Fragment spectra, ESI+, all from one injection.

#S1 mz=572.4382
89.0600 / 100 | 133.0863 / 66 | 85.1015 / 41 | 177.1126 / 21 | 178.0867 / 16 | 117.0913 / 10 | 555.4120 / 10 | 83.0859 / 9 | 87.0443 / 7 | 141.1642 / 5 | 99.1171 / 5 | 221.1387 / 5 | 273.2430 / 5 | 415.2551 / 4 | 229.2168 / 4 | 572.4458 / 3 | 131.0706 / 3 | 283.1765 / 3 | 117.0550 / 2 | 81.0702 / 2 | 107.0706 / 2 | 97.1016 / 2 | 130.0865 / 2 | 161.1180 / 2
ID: Tentatively CCCCCCCCCCOCCOCCOCCOCCOCCOCCOCCOCCOCCO or a related isomer (C28H58O10, [M+NH4]+). Likely class: Organooxygen compounds. tR 604 s.
Ranked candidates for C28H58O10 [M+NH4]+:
- 0.56 CCCCCCCCCCOCCOCCOCCOCCOCCOCCOCCOCCOCCO
- 0.03 CC(C)CCCCCCCOCCOCCOCCOCCOCCOCCOCCOCCOCCO
- 0.41 other
Peak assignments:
- 555.4120: C28H59O10+ loss of NH3
- 415.2551: C18H39O10+ loss of C10H23N
- 273.2430: C16H33O3+
- 229.2168: C14H29O2+
- 221.1387: C10H21O5+
- 178.0867: C10H12NO2+
- 177.1126: C8H17O4+
- 141.1642: C10H21+
- 117.0913: C6H13O2+
- 99.1171: C7H15+
- 89.0600: C4H9O2+
- 87.0443: C4H7O2+
- 85.1015: C6H13+
- 83.0859: C6H11+

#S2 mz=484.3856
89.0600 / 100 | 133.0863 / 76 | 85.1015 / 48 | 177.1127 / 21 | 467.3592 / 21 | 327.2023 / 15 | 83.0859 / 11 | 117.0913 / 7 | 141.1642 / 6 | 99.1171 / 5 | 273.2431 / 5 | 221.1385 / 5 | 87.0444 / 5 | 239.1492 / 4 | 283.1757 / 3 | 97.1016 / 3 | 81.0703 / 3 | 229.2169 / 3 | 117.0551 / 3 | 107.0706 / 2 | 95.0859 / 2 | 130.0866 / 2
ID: Tentatively CCCCCCCCCCOCCOCCOCCOCCOCCOCCOCCO or a related isomer (C24H50O8, [M+NH4]+). Likely class: Organooxygen compounds. tR 605 s.
Ranked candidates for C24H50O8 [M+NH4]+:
- 0.65 CCCCCCCCCCOCCOCCOCCOCCOCCOCCOCCO
- 0.35 other
Peak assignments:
- 467.3592: C24H51O8+ loss of NH3
- 327.2023: C14H31O8+ loss of C10H23N
- 221.1385: C10H21O5+
- 177.1127: C8H17O4+
- 141.1642: C10H21+
- 117.0913: C6H13O2+
- 99.1171: C7H15+
- 89.0600: C4H9O2+
- 87.0444: C4H7O2+
- 85.1015: C6H13+
- 83.0859: C6H11+

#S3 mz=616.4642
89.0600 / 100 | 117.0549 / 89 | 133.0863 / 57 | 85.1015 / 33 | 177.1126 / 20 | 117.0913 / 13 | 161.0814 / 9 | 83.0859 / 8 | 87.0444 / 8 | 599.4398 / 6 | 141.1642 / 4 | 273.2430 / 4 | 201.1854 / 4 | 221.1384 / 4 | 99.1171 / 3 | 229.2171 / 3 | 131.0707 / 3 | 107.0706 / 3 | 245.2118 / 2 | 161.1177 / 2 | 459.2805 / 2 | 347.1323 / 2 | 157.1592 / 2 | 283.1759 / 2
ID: Tentatively CCCCCCCCCCOCCOCCOCCOCCOCCOCCOCCOCCOCCOCCO or a related isomer (C30H62O11, [M+NH4]+). Likely class: Organooxygen compounds. tR 605 s.
Ranked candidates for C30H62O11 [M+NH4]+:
- 0.57 CCCCCCCCCCOCCOCCOCCOCCOCCOCCOCCOCCOCCOCCO
- 0.43 other
Peak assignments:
- 177.1126: C8H17O4+
- 161.0814: C7H13O4+
- 141.1642: C10H21+
- 117.0913: C6H13O2+
- 117.0549: C5H9O3+
- 89.0600: C4H9O2+
- 87.0444: C4H7O2+
- 85.1015: C6H13+
- 83.0859: C6H11+

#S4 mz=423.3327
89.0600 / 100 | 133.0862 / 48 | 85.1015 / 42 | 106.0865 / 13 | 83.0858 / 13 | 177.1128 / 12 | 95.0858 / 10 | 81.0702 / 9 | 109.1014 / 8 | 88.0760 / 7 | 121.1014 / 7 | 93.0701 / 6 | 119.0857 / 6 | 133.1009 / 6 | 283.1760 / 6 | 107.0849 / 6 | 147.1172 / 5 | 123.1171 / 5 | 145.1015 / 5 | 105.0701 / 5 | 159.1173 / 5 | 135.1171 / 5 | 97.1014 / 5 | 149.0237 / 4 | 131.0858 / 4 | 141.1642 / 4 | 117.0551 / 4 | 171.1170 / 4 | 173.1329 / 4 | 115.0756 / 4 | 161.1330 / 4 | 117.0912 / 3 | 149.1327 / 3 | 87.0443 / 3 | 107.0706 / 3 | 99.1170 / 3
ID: Tentatively CCCCCCCCCCOCCOCCOCCOCCOCCOCCO or a related isomer (C22H46O7, [M+H]+). tR 608 s.
Ranked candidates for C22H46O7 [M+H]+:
- 0.56 CCCCCCCCCCOCCOCCOCCOCCOCCOCCO
- 0.05 CCCCCC(CCC)COCCOCCOCCOCCOCCOCCO
- 0.39 other
Peak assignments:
- 283.1760: C12H27O7+ loss of C10H20
- 177.1128: C8H17O4+
- 159.1173: C12H15+
- 147.1172: C11H15+
- 145.1015: C11H13+
- 135.1171: C10H15+
- 123.1171: C9H15+
- 121.1014: C9H13+
- 119.0857: C9H11+
- 109.1014: C8H13+
- 107.0849: C8H11+
- 105.0701: C8H9+
- 97.1014: C7H13+
- 95.0858: C7H11+
- 93.0701: C7H9+
- 89.0600: C4H9O2+
- 85.1015: C6H13+
- 83.0858: C6H11+
- 81.0702: C6H9+

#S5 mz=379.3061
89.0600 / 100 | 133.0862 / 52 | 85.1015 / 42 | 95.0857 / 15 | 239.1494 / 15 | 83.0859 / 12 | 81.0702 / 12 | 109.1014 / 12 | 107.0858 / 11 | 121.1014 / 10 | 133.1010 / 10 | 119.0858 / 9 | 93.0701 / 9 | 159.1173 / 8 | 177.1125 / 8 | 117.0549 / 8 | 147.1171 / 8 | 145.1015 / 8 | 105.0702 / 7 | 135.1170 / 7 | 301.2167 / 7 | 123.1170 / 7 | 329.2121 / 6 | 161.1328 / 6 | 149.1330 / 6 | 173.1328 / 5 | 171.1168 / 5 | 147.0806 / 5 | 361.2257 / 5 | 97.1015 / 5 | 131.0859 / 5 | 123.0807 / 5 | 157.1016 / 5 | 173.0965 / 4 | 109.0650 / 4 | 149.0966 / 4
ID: Tentatively 2-[2-[2-[2-(2-decoxyethoxy)ethoxy]ethoxy]ethoxy]ethanol, CCCCCCCCCCOCCOCCOCCOCCOCCO or a related isomer (C20H42O6, [M+H]+). Likely class: Organooxygen compounds. tR 610 s.
Ranked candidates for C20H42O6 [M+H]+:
- 0.59 2-[2-[2-[2-(2-decoxyethoxy)ethoxy]ethoxy]ethoxy]ethanol, CCCCCCCCCCOCCOCCOCCOCCOCCO
- 0.06 CCCCCCC(C)CCOCCOCCOCCOCCOCCO
- 0.35 other
Peak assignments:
- 239.1494: C10H23O6+ loss of C10H20
- 177.1125: C8H17O4+
- 173.1328: C13H17+
- 171.1168: C13H15+
- 161.1328: C12H17+
- 159.1173: C12H15+
- 157.1016: C12H13+
- 149.1330: C11H17+
- 149.0966: C10H13O+
- 147.1171: C11H15+
- 147.0806: C10H11O+
- 145.1015: C11H13+
- 135.1170: C10H15+
- 131.0859: C10H11+
- 123.1170: C9H15+
- 123.0807: C8H11O+
- 121.1014: C9H13+
- 119.0858: C9H11+
- 117.0549: C5H9O3+
- 109.1014: C8H13+
- 109.0650: C7H9O+
- 107.0858: C8H11+
- 105.0702: C8H9+
- 97.1015: C7H13+
- 95.0857: C7H11+
- 93.0701: C7H9+
- 89.0600: C4H9O2+
- 85.1015: C6H13+
- 83.0859: C6H11+
- 81.0702: C6H9+

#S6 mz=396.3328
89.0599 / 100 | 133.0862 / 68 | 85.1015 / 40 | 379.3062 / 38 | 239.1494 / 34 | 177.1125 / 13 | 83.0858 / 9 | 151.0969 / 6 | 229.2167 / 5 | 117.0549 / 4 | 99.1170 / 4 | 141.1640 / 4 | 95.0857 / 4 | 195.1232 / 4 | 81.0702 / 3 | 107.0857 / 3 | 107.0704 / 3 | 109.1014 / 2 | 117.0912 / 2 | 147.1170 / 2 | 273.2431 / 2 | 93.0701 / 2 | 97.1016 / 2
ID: Tentatively 2-[2-[2-[2-(2-decoxyethoxy)ethoxy]ethoxy]ethoxy]ethanol, CCCCCCCCCCOCCOCCOCCOCCOCCO or a related isomer (C20H42O6, [M+NH4]+). Likely class: Organooxygen compounds. tR 611 s.
Ranked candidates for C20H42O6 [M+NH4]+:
- 0.50 2-[2-[2-[2-(2-decoxyethoxy)ethoxy]ethoxy]ethoxy]ethanol, CCCCCCCCCCOCCOCCOCCOCCOCCO
- 0.06 CCCCC(C)CCCCOCCOCCOCCOCCOCCO
- 0.05 CCCCCCC(C)CCOCCOCCOCCOCCOCCO
- 0.04 CC(C)CCCCCCCOCCOCCOCCOCCOCCO
- 0.04 CCCCCC(C)CCCOCCOCCOCCOCCOCCO
- 0.31 other
Peak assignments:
- 379.3062: C20H43O6+ loss of NH3
- 239.1494: C10H23O6+ loss of C10H23N
- 177.1125: C8H17O4+
- 151.0969: C6H15O4+
- 117.0549: C5H9O3+
- 89.0599: C4H9O2+
- 85.1015: C6H13+
- 83.0858: C6H11+

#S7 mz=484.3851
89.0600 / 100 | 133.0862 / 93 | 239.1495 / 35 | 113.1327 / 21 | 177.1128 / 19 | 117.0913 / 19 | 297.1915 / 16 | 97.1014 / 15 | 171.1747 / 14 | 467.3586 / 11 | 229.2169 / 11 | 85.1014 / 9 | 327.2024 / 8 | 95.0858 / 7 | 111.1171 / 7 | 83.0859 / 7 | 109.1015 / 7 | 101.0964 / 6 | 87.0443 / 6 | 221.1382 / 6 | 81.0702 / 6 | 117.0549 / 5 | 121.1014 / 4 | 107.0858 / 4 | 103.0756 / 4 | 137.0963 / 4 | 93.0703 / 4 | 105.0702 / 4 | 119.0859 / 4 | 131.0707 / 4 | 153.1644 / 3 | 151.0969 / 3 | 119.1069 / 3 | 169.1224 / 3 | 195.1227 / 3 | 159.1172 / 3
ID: Tentatively CCCCCCCCCCOCCOCCOCCOCCOCCOCCOCCO or a related isomer (C24H50O8, [M+NH4]+). Likely class: Organooxygen compounds. tR 616 s.
Ranked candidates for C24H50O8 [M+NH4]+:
- 0.16 CCCCCCCCCCOCCOCCOCCOCCOCCOCCOCCO
- 0.06 CCCCCCCCOCC(C)OCC(C)OCCOCCOCCOCCOCCO (in silico)
- 0.78 other
Peak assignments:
- 467.3586: C24H51O8+ loss of NH3
- 327.2024: C14H31O8+ loss of C10H23N
- 297.1915: C13H29O7+ loss of C11H25NO
- 239.1495: C10H23O6+
- 229.2169: C14H29O2+
- 221.1382: C10H21O5+
- 177.1128: C8H17O4+
- 171.1747: C11H23O+
- 137.0963: C9H13O+
- 121.1014: C9H13+
- 117.0913: C6H13O2+
- 117.0549: C5H9O3+
- 113.1327: C8H17+
- 111.1171: C8H15+
- 109.1015: C8H13+
- 107.0858: C8H11+
- 103.0756: C5H11O2+
- 101.0964: C6H13O+
- 97.1014: C7H13+
- 95.0858: C7H11+
- 89.0600: C4H9O2+
- 87.0443: C4H7O2+
- 85.1014: C6H13+
- 83.0859: C6H11+
- 81.0702: C6H9+

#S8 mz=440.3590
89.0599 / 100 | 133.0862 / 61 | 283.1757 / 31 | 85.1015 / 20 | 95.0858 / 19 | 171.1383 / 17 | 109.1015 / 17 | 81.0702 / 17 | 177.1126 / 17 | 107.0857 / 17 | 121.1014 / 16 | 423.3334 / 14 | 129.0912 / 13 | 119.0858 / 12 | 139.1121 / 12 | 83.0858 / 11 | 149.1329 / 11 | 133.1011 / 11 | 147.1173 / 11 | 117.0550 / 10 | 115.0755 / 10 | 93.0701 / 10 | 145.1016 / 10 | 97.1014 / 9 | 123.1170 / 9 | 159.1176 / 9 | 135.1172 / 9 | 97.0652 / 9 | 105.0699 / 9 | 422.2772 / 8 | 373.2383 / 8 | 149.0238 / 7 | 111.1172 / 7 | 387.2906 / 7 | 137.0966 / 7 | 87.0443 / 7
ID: Tentatively CCCCCCCCCCOCCOCCOCCOCCOCCOCCO or a related isomer (C22H46O7, [M+NH4]+). tR 623 s.
Ranked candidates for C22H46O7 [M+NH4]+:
- 0.44 CCCCCCCCCCOCCOCCOCCOCCOCCOCCO
- 0.05 CC(C)CCCCCCCOCCOCCOCCOCCOCCOCCO
- 0.51 other
Peak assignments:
- 423.3334: C22H47O7+ loss of NH3
- 283.1757: C12H27O7+ loss of C10H23N
- 177.1126: C8H17O4+
- 171.1383: C10H19O2+
- 159.1176: C12H15+
- 149.1329: C11H17+
- 147.1173: C11H15+
- 145.1016: C11H13+
- 139.1121: C9H15O+
- 137.0966: C9H13O+
- 135.1172: C10H15+
- 129.0912: C7H13O2+
- 123.1170: C9H15+
- 121.1014: C9H13+
- 119.0858: C9H11+
- 117.0550: C5H9O3+
- 115.0755: C6H11O2+
- 111.1172: C8H15+
- 109.1015: C8H13+
- 107.0857: C8H11+
- 105.0699: C8H9+
- 97.1014: C7H13+
- 97.0652: C6H9O+
- 95.0858: C7H11+
- 93.0701: C7H9+
- 89.0599: C4H9O2+
- 87.0443: C4H7O2+
- 85.1015: C6H13+
- 83.0858: C6H11+
- 81.0702: C6H9+

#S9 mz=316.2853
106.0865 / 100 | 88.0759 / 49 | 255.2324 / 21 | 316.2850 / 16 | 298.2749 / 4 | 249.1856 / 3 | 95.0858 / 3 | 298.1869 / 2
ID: [M+H]+ of C18H37NO3; probably N,N-bis(2-hydroxyethyl)tetradecanamide, CCCCCCCCCCCCCC(=O)N(CCO)CCO or a near isomer. Likely class: Fatty Acyls. tR 624 s.
Ranked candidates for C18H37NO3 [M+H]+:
- 0.73 N,N-bis(2-hydroxyethyl)tetradecanamide, CCCCCCCCCCCCCC(=O)N(CCO)CCO
- 0.27 other
Peak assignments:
- 316.2850: C18H38NO3+ precursor
- 255.2324: C16H31O2+ loss of C2H7NO
- 106.0865: C4H12NO2+
- 88.0759: C4H10NO+

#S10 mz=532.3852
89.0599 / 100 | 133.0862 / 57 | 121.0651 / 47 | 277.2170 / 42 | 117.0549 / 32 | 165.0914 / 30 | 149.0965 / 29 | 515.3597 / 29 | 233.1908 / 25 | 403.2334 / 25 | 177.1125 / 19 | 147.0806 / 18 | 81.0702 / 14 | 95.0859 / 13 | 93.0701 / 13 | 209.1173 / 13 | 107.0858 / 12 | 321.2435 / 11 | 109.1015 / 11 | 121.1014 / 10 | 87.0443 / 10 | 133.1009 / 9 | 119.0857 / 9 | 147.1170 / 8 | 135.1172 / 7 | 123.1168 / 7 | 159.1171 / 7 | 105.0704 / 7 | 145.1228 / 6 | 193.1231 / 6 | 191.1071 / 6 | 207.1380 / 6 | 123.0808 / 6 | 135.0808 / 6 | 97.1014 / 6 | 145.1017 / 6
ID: Tentatively CC(C)(C)CC(C)(C)c1ccc(OCCOCCOCCOCCOCCOCCOCCO)cc1 or a related isomer (C28H50O8, [M+NH4]+). Likely class: Benzene and substituted derivatives. A better scan would help confirm this. tR 625 s.
Ranked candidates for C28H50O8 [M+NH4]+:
- 0.31 CC(C)(C)CC(C)(C)c1ccc(OCCOCCOCCOCCOCCOCCOCCO)cc1
- 0.69 other
Peak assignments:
- 515.3597: C28H51O8+ loss of NH3
- 403.2334: C20H35O8+ loss of C8H19N
- 277.2170: C18H29O2+
- 233.1908: C16H25O+
- 209.1173: C12H17O3+
- 207.1380: C13H19O2+
- 193.1231: C12H17O2+
- 191.1071: C12H15O2+
- 165.0914: C10H13O2+
- 159.1171: C12H15+
- 149.0965: C10H13O+
- 147.1170: C11H15+
- 147.0806: C10H11O+
- 145.1228: C8H17O2+
- 145.1017: C11H13+
- 135.1172: C10H15+
- 135.0808: C9H11O+
- 123.1168: C9H15+
- 123.0808: C8H11O+
- 121.1014: C9H13+
- 121.0651: C8H9O+
- 119.0857: C9H11+
- 117.0549: C5H9O3+
- 109.1015: C8H13+
- 107.0858: C8H11+
- 105.0704: C8H9+
- 97.1014: C7H13+
- 95.0859: C7H11+
- 93.0701: C7H9+
- 87.0443: C4H7O2+
- 81.0702: C6H9+

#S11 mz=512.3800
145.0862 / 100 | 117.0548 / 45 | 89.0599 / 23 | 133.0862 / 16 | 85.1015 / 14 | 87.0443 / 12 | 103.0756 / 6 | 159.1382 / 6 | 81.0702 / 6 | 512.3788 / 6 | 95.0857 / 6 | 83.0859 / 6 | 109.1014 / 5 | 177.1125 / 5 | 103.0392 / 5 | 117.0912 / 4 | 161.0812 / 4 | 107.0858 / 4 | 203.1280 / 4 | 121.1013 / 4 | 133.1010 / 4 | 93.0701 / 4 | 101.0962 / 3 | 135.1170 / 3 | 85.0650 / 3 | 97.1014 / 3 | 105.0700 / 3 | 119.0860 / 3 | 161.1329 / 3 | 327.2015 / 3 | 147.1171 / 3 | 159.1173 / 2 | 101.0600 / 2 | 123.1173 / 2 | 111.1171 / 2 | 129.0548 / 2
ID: Tentatively CCCCCCCCCCOCCOCCOCCOCCOCCOCCOCC(=O)OC or a related isomer (C25H50O9, [M+NH4]+). Likely class: Carboxylic acids and derivatives. A better scan would help confirm this. tR 630 s.
Ranked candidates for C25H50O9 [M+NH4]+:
- 0.69 CCCCCCCCCCOCCOCCOCCOCCOCCOCCOCC(=O)OC
- 0.31 other
Peak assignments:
- 512.3788: C25H54NO9+ precursor
- 177.1125: C8H17O4+
- 161.0812: C7H13O4+
- 159.1382: C9H19O2+
- 145.0862: C7H13O3+
- 117.0912: C6H13O2+
- 117.0548: C5H9O3+
- 109.1014: C8H13+
- 103.0756: C5H11O2+
- 103.0392: C4H7O3+
- 95.0857: C7H11+
- 89.0599: C4H9O2+
- 87.0443: C4H7O2+
- 85.1015: C6H13+
- 83.0859: C6H11+
- 81.0702: C6H9+

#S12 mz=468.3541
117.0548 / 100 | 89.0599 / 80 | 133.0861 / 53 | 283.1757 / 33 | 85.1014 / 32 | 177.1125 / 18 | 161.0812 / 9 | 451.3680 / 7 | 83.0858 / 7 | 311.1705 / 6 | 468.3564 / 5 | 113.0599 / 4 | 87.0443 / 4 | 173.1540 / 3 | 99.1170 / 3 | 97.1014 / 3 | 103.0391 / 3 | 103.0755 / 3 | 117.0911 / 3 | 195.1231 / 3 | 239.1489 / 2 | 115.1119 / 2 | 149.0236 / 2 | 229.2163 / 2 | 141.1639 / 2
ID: C23H50NO8+; most likely C23H46O8 as [M+NH4]+. No structure assigned. tR 635 s.
Ranked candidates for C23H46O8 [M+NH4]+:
- 0.16 CCCCCCCCCCOCCOCCOCCOCCOCCOCC(=O)OC
- 0.84 other
Peak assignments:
- 468.3564: C23H50NO8+ precursor
- 311.1705: C13H27O8+ loss of C10H23N
- 283.1757: C12H27O7+ loss of C11H23NO
- 177.1125: C8H17O4+
- 161.0812: C7H13O4+
- 117.0548: C5H9O3+
- 89.0599: C4H9O2+
- 85.1014: C6H13+
- 83.0858: C6H11+

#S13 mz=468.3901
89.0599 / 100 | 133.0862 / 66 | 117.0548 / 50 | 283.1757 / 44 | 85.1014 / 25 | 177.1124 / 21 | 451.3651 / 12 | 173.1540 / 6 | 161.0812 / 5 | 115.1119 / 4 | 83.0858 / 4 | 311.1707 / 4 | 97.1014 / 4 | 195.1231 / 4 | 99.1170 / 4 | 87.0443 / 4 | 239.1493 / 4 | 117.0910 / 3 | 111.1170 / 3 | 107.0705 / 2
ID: C24H54NO7+; most likely C24H50O7 as [M+NH4]+. No structure assigned. Likely class: Organooxygen compounds. tR 636 s.
Ranked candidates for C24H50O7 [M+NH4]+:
- 0.38 Hexaethylene glycol monododecyl ether, CCCCCCCCCCCCOCCOCCOCCOCCOCCOCCO
- 0.05 CCCCCCCCCCC(C)OCCOCCOCCOCCOCCOCCO (in silico)
- 0.57 other
Peak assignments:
- 451.3651: C24H51O7+ loss of NH3
- 283.1757: C12H27O7+ loss of C12H27N
- 173.1540: C10H21O2+
- 161.0812: C7H13O4+
- 117.0548: C5H9O3+
- 115.1119: C7H15O+
- 85.1014: C6H13+
- 83.0858: C6H11+

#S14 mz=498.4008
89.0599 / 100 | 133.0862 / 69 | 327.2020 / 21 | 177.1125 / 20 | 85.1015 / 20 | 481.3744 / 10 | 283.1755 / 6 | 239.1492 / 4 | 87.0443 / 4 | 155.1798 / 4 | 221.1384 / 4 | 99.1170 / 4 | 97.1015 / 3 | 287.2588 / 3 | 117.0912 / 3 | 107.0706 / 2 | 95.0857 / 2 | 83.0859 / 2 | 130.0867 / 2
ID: Tentatively CCCCCCCCCCCOCCOCCOCCOCCOCCOCCOCCO or a related isomer (C25H52O8, [M+NH4]+). Likely class: Organooxygen compounds. tR 637 s.
Ranked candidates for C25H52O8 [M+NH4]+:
- 0.55 CCCCCCCCCCCOCCOCCOCCOCCOCCOCCOCCO
- 0.45 other
Peak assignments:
- 481.3744: C25H53O8+ loss of NH3
- 327.2020: C14H31O8+ loss of C11H25N
- 283.1755: C12H27O7+
- 239.1492: C10H23O6+
- 177.1125: C8H17O4+
- 89.0599: C4H9O2+
- 85.1015: C6H13+

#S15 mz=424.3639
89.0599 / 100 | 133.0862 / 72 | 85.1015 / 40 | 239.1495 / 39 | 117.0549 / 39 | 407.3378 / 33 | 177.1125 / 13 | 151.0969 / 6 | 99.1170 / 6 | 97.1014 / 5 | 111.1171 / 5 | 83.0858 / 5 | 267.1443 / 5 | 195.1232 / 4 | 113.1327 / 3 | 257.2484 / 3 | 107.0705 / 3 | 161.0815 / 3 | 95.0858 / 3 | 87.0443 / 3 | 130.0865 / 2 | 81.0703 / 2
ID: [M+NH4]+ of C22H46O6; probably Laureth-5, CCCCCCCCCCCCOCCOCCOCCOCCOCCO or a near isomer. Likely class: Organooxygen compounds. tR 640 s.
Ranked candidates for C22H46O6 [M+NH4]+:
- 0.80 Laureth-5, CCCCCCCCCCCCOCCOCCOCCOCCOCCO
- 0.20 other
Peak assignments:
- 407.3378: C22H47O6+ loss of NH3
- 239.1495: C10H23O6+ loss of C12H27N
- 195.1232: C8H19O5+
- 151.0969: C6H15O4+
- 117.0549: C5H9O3+
- 111.1171: C8H15+
- 99.1170: C7H15+
- 97.1014: C7H13+
- 85.1015: C6H13+
- 83.0858: C6H11+

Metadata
Source given for the study: environmental samples
Instrument: Q Exactive
Run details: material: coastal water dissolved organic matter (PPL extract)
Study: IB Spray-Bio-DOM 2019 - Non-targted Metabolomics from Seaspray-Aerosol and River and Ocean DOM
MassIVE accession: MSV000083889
